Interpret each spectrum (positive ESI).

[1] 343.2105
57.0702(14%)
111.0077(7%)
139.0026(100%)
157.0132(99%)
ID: [M+H]+ of C18H30O6; a weak lead is tributyl (Z)-prop-1-ene-1,2,3-tricarboxylate, CCCCOC(=O)C=C(CC(=O)OCCCC)C(=O)OCCCC or something close to it. Class: Carboxylic acids and derivatives. Retention 43.1 min.
Fragment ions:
  57.0702 = C4H9+
  111.0077 = C5H3O3+
  157.0132 = C6H5O5+

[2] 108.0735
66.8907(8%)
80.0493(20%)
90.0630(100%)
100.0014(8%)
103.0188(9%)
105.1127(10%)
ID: Tentative composition C4H11O3+. The selected precursor is its M+1 isotope peak. Retention 43.1 min.

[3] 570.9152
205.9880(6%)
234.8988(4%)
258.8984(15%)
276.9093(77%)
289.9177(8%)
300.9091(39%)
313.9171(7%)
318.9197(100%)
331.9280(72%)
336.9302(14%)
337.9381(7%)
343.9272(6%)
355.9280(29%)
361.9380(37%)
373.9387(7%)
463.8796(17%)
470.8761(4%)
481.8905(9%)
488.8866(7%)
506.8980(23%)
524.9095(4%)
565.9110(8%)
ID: Reads as inorganic or metal-containing ion. Retention 43.1 min.

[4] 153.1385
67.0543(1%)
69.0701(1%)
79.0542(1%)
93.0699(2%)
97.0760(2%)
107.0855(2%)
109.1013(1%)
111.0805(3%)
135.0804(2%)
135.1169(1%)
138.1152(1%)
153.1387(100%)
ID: Tentative composition C9H17N2+. This scan alone may not settle the call. Retention 43.1 min.
Fragment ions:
  67.0543 = C5H7+
  69.0701 = C5H9+
  79.0542 = C6H7+
  93.0699 = C7H9+
  97.0760 = C5H9N2+
  107.0855 = C8H11+
  109.1013 = C8H13+
  153.1387 = C9H17N2+ precursor

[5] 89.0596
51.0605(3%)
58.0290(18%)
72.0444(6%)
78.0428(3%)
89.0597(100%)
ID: Tentative composition C4H9O2+. Retention 43.2 min.

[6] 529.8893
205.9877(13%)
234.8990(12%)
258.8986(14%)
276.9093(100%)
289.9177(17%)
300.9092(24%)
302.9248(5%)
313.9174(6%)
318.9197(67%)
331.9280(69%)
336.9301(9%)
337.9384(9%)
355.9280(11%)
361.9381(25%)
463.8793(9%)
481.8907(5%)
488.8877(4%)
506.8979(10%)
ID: Reads as inorganic or metal-containing ion. Retention 43.2 min.

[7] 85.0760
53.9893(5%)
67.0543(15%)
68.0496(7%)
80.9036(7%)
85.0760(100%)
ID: Ion formula C4H9N2+; adduct and structure open. This scan alone may not settle the call. Retention 43.2 min.

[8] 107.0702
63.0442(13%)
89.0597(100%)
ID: Likely Diethylene glycol, OCCOCCO (C4H10O3, [M+H]+). Class: Organooxygen compounds. Retention 43.2 min.
Structure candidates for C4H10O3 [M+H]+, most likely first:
  Diethylene glycol, OCCOCCO 0.70
  other 0.30
Fragment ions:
  63.0442 = C2H7O2+
  89.0597 = C4H9O2+

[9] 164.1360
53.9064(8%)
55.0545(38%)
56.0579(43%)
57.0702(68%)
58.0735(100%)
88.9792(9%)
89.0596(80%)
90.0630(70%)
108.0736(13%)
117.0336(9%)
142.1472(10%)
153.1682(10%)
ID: Losses from the precursor: C4H8 to 108.0736. No formula scored well. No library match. Retention 43.2 min.

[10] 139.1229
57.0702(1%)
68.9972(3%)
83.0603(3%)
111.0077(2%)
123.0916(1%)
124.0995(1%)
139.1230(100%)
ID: Tentative composition C8H15N2+. Retention 43.2 min.
Structure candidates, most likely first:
  5-tert-butyl-2-methyl-1H-imidazole, Cc1ncc(C(C)(C)C)[nH]1 as [M+H]+ 0.07
  C4mim, CCCCn1cc[n+](C)c1 as [M]+ 0.03
  other 0.90
Fragment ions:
  57.0702 = C4H9+
  83.0603 = C4H7N2+
  123.0916 = C7H11N2+
  139.1230 = C8H15N2+ precursor

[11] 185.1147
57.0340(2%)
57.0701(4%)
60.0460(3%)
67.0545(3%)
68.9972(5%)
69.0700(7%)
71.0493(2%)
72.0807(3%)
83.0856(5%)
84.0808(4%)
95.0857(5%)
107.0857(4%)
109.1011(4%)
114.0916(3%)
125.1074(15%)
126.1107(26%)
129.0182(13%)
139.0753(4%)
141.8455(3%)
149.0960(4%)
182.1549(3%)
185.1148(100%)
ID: Low-mass fragments fit 125.1074 C7H13N2+, 114.0916 C6H12NO+, 57.0701 C4H9+. No formula scored well. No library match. Retention 43.2 min.

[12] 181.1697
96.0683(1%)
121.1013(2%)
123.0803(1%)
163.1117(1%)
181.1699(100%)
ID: Ion formula C11H21N2+; adduct and structure open. This scan alone may not settle the call. Retention 43.2 min.
Structure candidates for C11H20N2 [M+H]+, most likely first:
  CC12CN3CCN(C1)CC(C)(C3)C2 (in silico) 0.07
  2-(2-azatricyclo[3.3.1.13,7]decan-2-yl)ethanamine, NCCN1C2CC3CC(C2)CC1C3 0.03
  other 0.90
Fragment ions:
  121.1013 = C9H13+
  181.1699 = C11H21N2+ precursor

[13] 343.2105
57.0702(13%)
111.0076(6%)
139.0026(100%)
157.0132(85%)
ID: [M+H]+ of C18H30O6; a weak lead is tributyl (Z)-prop-1-ene-1,2,3-tricarboxylate, CCCCOC(=O)C=C(CC(=O)OCCCC)C(=O)OCCCC or something close to it. Class: Carboxylic acids and derivatives. Retention 43.2 min.
Fragment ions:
  57.0702 = C4H9+
  111.0076 = C5H3O3+
  157.0132 = C6H5O5+

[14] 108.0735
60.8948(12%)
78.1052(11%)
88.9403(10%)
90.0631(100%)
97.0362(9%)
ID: Tentative composition C4H11O3+. The selected precursor is its M+1 isotope peak. Retention 43.2 min.

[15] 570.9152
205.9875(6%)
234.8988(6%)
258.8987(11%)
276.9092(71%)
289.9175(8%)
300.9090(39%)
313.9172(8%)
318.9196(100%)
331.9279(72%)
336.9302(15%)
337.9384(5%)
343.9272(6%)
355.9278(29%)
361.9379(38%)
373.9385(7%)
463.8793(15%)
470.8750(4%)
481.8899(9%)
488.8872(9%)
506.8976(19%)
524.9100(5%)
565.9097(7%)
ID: Reads as inorganic or metal-containing ion. Retention 43.3 min.

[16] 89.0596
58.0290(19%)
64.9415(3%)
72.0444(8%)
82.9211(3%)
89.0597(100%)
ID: Tentative composition C4H9O2+. Retention 43.3 min.

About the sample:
Sample origin: Mus musculus
Instrument: Thermo Exactive Plus Orbitrap
Time: 9 h
Material: bone marrow-derived macrophages
Method: HILIC, positive mode
Genotype: wild type
Treatment: medium control (no LPS, complete medium)
This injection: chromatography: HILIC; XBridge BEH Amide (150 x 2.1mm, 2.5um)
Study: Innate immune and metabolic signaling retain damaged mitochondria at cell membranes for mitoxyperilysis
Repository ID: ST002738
